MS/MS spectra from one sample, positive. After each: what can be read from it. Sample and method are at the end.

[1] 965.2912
111.045 = 4 (C6H7O2+); 119.047 = 4; 147.044 = 89 (C9H7O2+); 148.048 = 10; 169.049 = 6 (C8H9O4+); 181.050 = 57 (C9H9O4+); 182.054 = 6; 195.027 = 6; 213.089 = 4; 223.060 = 100 (C11H11O5+); 224.062 = 15; 249.040 = 5 (C12H9O6+); 257.078 = 5; 275.090 = 5 (C15H15O5+); 293.101 = 67 (C15H17O6+); 294.104 = 11; 317.065 = 20 (C16H13O7+); 331.079 = 31 (C17H15O7+); 332.083 = 9; 349.091 = 100 (C17H17O8+); 350.094 = 15; 373.090 = 5 (C19H17O8+); 493.137 = 7 (C16H29O17+)
C44H53O24+; most likely C44H52O24 as [M+H]+. No structure assigned. RT 5.2 min.

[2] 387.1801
93.071 = 12 (C7H9+); 103.055 = 6; 105.070 = 100 (C8H9+); 106.074 = 12; 119.049 = 7 (C8H7O+); 121.065 = 24 (C8H9O+)
[M+H]+ of C22H26O6; best candidate, uncertain: Cc1ccc(C2OC3COC(c4ccc(C)cc4)OC3C(C(O)CO)O2)cc1. RT 7.4 min.
Structure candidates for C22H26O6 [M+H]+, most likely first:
- Cc1ccc(C2OC3COC(c4ccc(C)cc4)OC3C(C(O)CO)O2)cc1: 51%
- Cc1ccc(C2OCC(C3OC(c4ccc(C)cc4)OC3C(O)CO)O2)cc1: 5%
- Cc1ccc(C2OCC(C(O)C(O)C3COC(c4ccc(C)cc4)O3)O2)cc1: 4%
- other: 40%

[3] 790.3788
83.056 = 8; 103.039 = 8 (C4H7O3+); 105.070 = 100 (C8H9+); 106.072 = 17; 111.041 = 9; 120.057 = 5; 121.065 = 59 (C8H9O+); 129.054 = 14 (C6H9O3+); 147.064 = 36; 152.148 = 5; 159.073 = 5; 188.159 = 5; 189.082 = 5; 200.047 = 5; 263.091 = 5 (C14H15O5+); 267.121 = 52 (C14H19O5+); 268.121 = 11; 270.174 = 5; 281.107 = 8; 315.089 = 5; 333.023 = 5 (C15H9O9+); 367.173 = 5 (C19H27O7+); 369.162 = 6 (C29H21+); 387.180 = 76 (C22H27O6+); 388.185 = 28; 389.186 = 8; 409.163 = 67 (C24H25O6+); 410.189 = 8 (C31H24N+); 440.010 = 9; 444.505 = 8; 481.877 = 6; 500.076 = 5; 508.054 = 6 (C24H14NO12+); 509.023 = 5; 703.969 = 5; 751.906 = 5
C44H56NO12+; most likely C22H26O6 as [2M+NH4]+. No structure assigned. This ion alone may not settle the call. RT 7.4 min.

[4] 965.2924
147.044 = 63 (C9H7O2+); 148.047 = 6; 169.050 = 5 (C8H9O4+); 181.050 = 46 (C9H9O4+); 182.053 = 7; 213.089 = 5; 223.060 = 86 (C11H11O5+); 224.063 = 10; 293.101 = 57 (C15H17O6+); 294.104 = 11; 317.063 = 10; 331.081 = 32 (C17H15O7+); 332.082 = 5; 349.091 = 100 (C17H17O8+); 350.095 = 18; 391.102 = 4 (C19H19O9+); 493.130 = 6 (C30H21O7+)
C44H53O24+; most likely C44H52O24 as [M+H]+. No structure assigned. RT 5.2 min.

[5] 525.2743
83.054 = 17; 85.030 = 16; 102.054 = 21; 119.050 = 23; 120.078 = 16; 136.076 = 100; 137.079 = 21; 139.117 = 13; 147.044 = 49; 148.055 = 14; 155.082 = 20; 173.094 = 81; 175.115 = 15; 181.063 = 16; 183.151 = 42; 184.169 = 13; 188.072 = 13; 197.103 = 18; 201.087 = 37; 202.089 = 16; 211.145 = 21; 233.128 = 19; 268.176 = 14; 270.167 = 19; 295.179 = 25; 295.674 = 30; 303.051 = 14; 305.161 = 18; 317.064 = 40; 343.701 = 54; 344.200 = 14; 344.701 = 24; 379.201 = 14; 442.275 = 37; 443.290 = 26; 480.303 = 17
Low-mass fragments fit 136.076 C8H10NO+, 102.054 C4H8NO2+. RT 5.2 min.

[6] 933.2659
93.074 = 12; 98.030 = 8; 153.094 = 6; 177.048 = 8; 188.105 = 8; 188.151 = 6; 226.117 = 7; 227.128 = 7 (C12H19O4+); 233.131 = 7; 251.097 = 7; 280.997 = 8; 311.191 = 9; 317.066 = 100 (C16H13O7+); 318.067 = 20; 320.085 = 6; 320.211 = 6; 399.350 = 7; 418.488 = 8; 453.928 = 7; 479.119 = 19 (C22H23O12+); 506.527 = 8; 561.433 = 8; 568.129 = 7; 622.044 = 6; 632.769 = 10; 645.654 = 7; 727.620 = 8; 729.729 = 7; 754.542 = 8; 771.208 = 16 (C37H39O18+ (C6H10O5 lost)); 772.212 = 7; 773.202 = 6; 822.265 = 11; 922.199 = 6; 928.750 = 6; 933.272 = 11 (C43H49O23+ (precursor))
Likely Petunidin-3-coumaroyl rutinoside-5-glucoside, COc1cc(-c2[o+]c3cc(O)cc(OC4OC(CO)C(O)C(O)C4O)c3cc2OC2OC(COC3OC(C)C(OC(=O)C=Cc4ccc(O)cc4)C(O)C3O)C(O)C(O)C2O)cc(O)c1O or a close isomer (C43H49O23, [M]+). RT 6.4 min.
Structure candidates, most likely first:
- Petunidin-3-coumaroyl rutinoside-5-glucoside, COc1cc(-c2[o+]c3cc(O)cc(OC4OC(CO)C(O)C(O)C4O)c3cc2OC2OC(COC3OC(C)C(OC(=O)C=Cc4ccc(O)cc4)C(O)C3O)C(O)C(O)C2O)cc(O)c1O as [M]+: 45%
- COc1cc(-c2[o+]c3cc(O)cc(OC4OC(CO)C(O)C(O)C4O)c3cc2OC2OC(COC3OC(C)C(O)C(O)C3O)C(O)C(OC(=O)C=Cc3ccc(O)cc3)C2O)cc(O)c1O as [M]+: 7%
- COc1cc(-c2[o+]c3cc(O)cc(OC4OC(O)C(O)C(O)C4CO)c3cc2OC2OC(COC3OC(C)C(OC(=O)C=Cc4ccc(O)cc4)C(O)C3O)C(O)C(O)C2O)cc(O)c1O as [M]+: 5%
- COc1cc(-c2oc3cc(=O)cc(OC4OC(CO)C(O)C(O)C4O)c-3cc2OC2OC(COC3OC(C)C(OC(=O)C=Cc4ccc(O)cc4)C(O)C3O)C(O)C(O)C2O)cc(O)c1O as [M+H]+: 3%
- other: 40%

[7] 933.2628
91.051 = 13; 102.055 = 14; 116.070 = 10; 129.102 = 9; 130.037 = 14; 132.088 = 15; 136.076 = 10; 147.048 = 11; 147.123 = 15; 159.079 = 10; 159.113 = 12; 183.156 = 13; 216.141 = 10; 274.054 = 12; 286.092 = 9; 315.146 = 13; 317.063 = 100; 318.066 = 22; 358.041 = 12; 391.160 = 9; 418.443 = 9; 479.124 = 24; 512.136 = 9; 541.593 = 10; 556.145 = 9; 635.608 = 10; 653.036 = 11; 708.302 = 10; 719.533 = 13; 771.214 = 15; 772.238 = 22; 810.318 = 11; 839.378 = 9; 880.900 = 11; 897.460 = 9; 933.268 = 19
Composition C43H49O23+; not identified further. A better scan would help confirm this. RT 6.5 min.

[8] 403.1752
83.048 = 8 (C5H7O+); 85.030 = 8; 91.050 = 6; 98.963 = 12; 101.996 = 9; 102.950 = 8; 115.965 = 8; 117.960 = 9; 118.969 = 9; 119.012 = 9; 119.049 = 100 (C8H7O+); 119.082 = 6; 119.953 = 6; 120.051 = 9; 128.962 = 6; 133.976 = 5; 134.972 = 10; 137.057 = 16; 138.969 = 6; 139.967 = 5; 164.994 = 10; 168.007 = 5; 169.024 = 6; 225.235 = 6; 229.922 = 9; 245.947 = 8; 247.944 = 10; 265.104 = 19; 270.959 = 6; 281.186 = 6; 284.115 = 6; 290.915 = 6; 312.922 = 5; 313.070 = 7; 330.871 = 6; 397.963 = 7
Ion formula probably C22H27O7+. RT 7.2 min.

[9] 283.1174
91.053 = 25 (C7H7+ (C7H12O6 lost)); 92.063 = 15 (C7H8+•); 98.955 = 13; 109.102 = 10; 111.043 = 5 (C6H7O2+ (C8H12O4 lost)); 119.049 = 100 (C8H7O+ (C6H12O5 lost)); 120.060 = 11; 121.061 = 8; 131.000 = 16; 146.097 = 8; 149.008 = 9 (C4H5O6+ (C10H14 lost)); 151.000 = 7; 155.976 = 6; 166.993 = 6; 187.998 = 6; 193.079 = 9; 193.944 = 7; 198.997 = 7; 201.857 = 8; 211.024 = 8 (C9H7O6+ (C5H12 lost)); 225.128 = 6; 227.029 = 7; 229.038 = 8; 233.085 = 7; 249.106 = 6
Ion formula probably C14H19O6+. RT 7.1 min.

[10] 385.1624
83.061 = 11; 91.055 = 9 (C7H7+); 95.046 = 6; 105.071 = 5; 111.042 = 14; 112.044 = 6; 119.049 = 100 (C8H7O+); 119.084 = 8; 120.054 = 11; 124.111 = 8; 125.132 = 7 (C9H17+); 131.004 = 7; 132.999 = 9; 155.990 = 6; 159.972 = 6; 180.996 = 8; 183.926 = 5; 191.081 = 7; 191.119 = 7; 195.137 = 5 (C12H19O2+ (C10H6O4 lost)); 200.042 = 7; 203.919 = 6; 216.129 = 6; 221.018 = 9; 233.969 = 6; 246.955 = 5; 251.046 = 8; 259.996 = 6; 262.071 = 7; 264.837 = 6; 278.008 = 6; 285.951 = 6; 295.187 = 6; 307.118 = 6 (C16H19O6+ (C6H6 lost)); 317.171 = 7; 322.984 = 6
Ion formula probably C22H25O6+. A better scan would help confirm this. RT 8.3 min.
Structure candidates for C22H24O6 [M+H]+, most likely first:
- Cc1ccc(OCOC2COC3C(OC(=O)c4ccc(C)cc4)COC23)cc1: 10%
- C=C(C)C=CC(=C)C(=O)OC1COC2C(OC(=O)c3ccc(C)cc3)COC12: 3%
- other: 87%

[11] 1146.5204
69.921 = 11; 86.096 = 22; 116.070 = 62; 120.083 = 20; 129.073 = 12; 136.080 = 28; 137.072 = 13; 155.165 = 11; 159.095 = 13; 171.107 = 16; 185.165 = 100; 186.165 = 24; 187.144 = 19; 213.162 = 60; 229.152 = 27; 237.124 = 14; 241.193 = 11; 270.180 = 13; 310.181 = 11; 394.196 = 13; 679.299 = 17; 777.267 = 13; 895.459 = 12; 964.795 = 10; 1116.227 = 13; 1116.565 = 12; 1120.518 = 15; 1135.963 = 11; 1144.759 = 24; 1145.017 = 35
Low-mass fragments fit 116.070 C5H10NO2+, 86.096 C5H12N+. RT 7.1 min.

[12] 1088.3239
147.042 = 45; 155.110 = 13; 177.056 = 15; 281.103 = 12 (C14H17O6+); 287.102 = 11; 293.102 = 72 (C15H17O6+); 294.104 = 15; 303.189 = 15; 317.064 = 21 (C16H13O7+); 326.183 = 11; 331.081 = 13 (C17H15O7+); 349.087 = 12 (C24H13O3+); 403.705 = 14; 409.723 = 15; 411.093 = 19 (C18H19O11+); 424.102 = 16 (C22H18NO8+); 454.113 = 64 (C23H20NO9+); 455.115 = 20; 471.144 = 11 (C28H23O7+); 472.124 = 47 (C23H22NO10+); 473.127 = 33 (C20H25O13+); 518.160 = 12 (C32H24NO6+); 616.166 = 100 (C29H30NO14+); 617.162 = 45 (C33H29O12+); 618.175 = 16; 621.005 = 11 (C17H17O25+); 629.296 = 14 (C34H45O11+); 634.176 = 32 (C29H32NO15+); 654.514 = 12; 779.247 = 12; 796.243 = 34 (C39H42NO17+); 798.251 = 13; 895.239 = 11; 909.622 = 11; 910.286 = 13; 1088.319 = 48 (C50H58NO26+ (precursor))
Ion formula probably C50H58NO26+. RT 5.2 min.

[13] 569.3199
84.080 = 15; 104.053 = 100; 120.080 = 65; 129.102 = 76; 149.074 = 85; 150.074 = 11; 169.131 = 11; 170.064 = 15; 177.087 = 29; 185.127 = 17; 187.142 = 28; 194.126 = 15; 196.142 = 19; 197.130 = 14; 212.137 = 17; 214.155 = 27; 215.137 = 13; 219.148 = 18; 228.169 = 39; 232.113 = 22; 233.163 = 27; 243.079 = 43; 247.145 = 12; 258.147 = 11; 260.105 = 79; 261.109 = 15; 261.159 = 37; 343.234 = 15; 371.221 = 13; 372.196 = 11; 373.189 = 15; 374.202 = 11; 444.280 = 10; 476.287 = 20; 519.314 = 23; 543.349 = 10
Low-mass fragments fit 120.080 C8H10N+, 84.080 C5H10N+. RT 5.3 min.

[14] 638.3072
165.053 = 7; 222.112 = 100 (C12H16NO3+); 223.115 = 13; 236.128 = 9 (C13H18NO3+); 293.186 = 62 (C16H25N2O3+); 294.188 = 13; 456.250 = 65 (C25H34N3O5+ (C9H10O4 lost)); 457.244 = 24 (C23H37O9+ (C11H7N3 lost)); 458.240 = 6 (C22H36NO9+ (C12H8N2 lost)); 474.260 = 59 (C25H36N3O6+ (C9H8O3 lost)); 475.262 = 18; 638.306 = 22 (C34H44N3O9+ (precursor))
[M+H]+ of C34H43N3O9; best candidate, uncertain: O=C(CCc1ccc(O)c(O)c1)NCCCCN(CCCNC(=O)CCc1ccc(O)c(O)c1)C(=O)CCc1ccc(O)c(O)c1. Class: Phenols. RT 5.4 min.
Structure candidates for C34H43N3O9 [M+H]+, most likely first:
- O=C(CCc1ccc(O)c(O)c1)NCCCCN(CCCNC(=O)CCc1ccc(O)c(O)c1)C(=O)CCc1ccc(O)c(O)c1: 52%
- O=C(CCc1ccc(O)c(O)c1)NCCCNCCCCN(C(=O)CCc1ccc(O)c(O)c1)C(=O)CCc1ccc(O)c(O)c1 (in silico): 3%
- other: 45%

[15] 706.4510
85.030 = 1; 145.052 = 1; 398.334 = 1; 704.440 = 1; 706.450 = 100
Ion formula probably C39H64NO10+. RT 5.9 min.

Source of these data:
Species: Solanum tuberosum
Acquired on: maXis Impact
Flesh color: Purple
Method: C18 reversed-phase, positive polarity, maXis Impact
Material: potato tuber
Treatment: raw (unprocessed)
Strain: All Blue
Data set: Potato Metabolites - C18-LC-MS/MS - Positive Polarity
